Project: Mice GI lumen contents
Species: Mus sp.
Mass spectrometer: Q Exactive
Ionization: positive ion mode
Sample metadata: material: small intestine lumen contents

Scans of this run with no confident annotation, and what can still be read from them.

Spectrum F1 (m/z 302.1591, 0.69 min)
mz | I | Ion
71.0494 | 8 | C4H7O+
72.0810 | 24 | C4H10N+
85.0284 | 23 | C4H5O2+
86.0965 | 100 | C5H12N+
90.9765 | 6 | 
101.0711 | 9 | 
113.0597 | 13 | C6H9O2+
127.0503 | 37 | 
129.1027 | 6 | 
132.1021 | 41 | C6H14NO2+
137.1715 | 7 | 
141.0549 | 6 | C7H9O3+
145.0609 | 8 | 
173.0556 | 19 | 
183.1134 | 7 | 
184.9327 | 6 | 
185.0979 | 6 | 
185.1649 | 17 | 
185.2202 | 5 | 
243.0866 | 6 | C11H15O6+
249.0371 | 7 | 
302.1595 | 25 | C14H24NO6+ precursor
Interpretation: Tentatively the lipid CAR 7:2;O2 (C14H23NO6, [M+H]+). This scan alone may not settle the call.

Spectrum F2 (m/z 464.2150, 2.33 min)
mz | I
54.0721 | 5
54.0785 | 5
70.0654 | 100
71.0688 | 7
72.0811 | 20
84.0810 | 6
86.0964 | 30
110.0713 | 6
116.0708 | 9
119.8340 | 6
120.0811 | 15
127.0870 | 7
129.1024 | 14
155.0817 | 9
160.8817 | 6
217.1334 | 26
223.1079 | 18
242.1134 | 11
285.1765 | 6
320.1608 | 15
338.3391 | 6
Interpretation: Fragments with one fitting formula: 155.0817 C7H11N2O2+, 129.1024 C6H13N2O+, 127.0870 C6H11N2O+, 120.0811 C8H10N+, 116.0708 C5H10NO2+, 110.0713 C5H8N3+, 86.0964 C5H12N+, 84.0810 C5H10N+, 72.0811 C4H10N+, 70.0654 C4H8N+.

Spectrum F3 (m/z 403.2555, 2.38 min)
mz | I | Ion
70.0654 | 23 | C4H8N+
72.0809 | 32 | C4H10N+
75.0554 | 6 | C2H7N2O+
86.0964 | 100 | C5H12N+
91.8917 | 7 | 
103.0387 | 11 | C4H7O3+
104.0529 | 26 | 
113.0709 | 18 | C5H9N2O+
116.0706 | 14 | C5H10NO2+
129.1023 | 18 | C6H13N2O+
132.1020 | 6 | C6H14NO2+
143.1179 | 33 | C7H15N2O+
161.0743 | 11 | 
171.1128 | 21 | C8H15N2O2+
187.1075 | 6 | C8H15N2O3+
189.0692 | 12 | C15H9+
215.1389 | 10 | C10H19N2O3+
233.1497 | 15 | C10H21N2O4+
243.1157 | 6 | 
247.7206 | 5 | 
249.1260 | 10 | 
270.0587 | 7 | 
Interpretation: Ion C18H35N4O6+, likely [M+H]+ of C18H34N4O6; structure open. This scan alone may not settle the call.
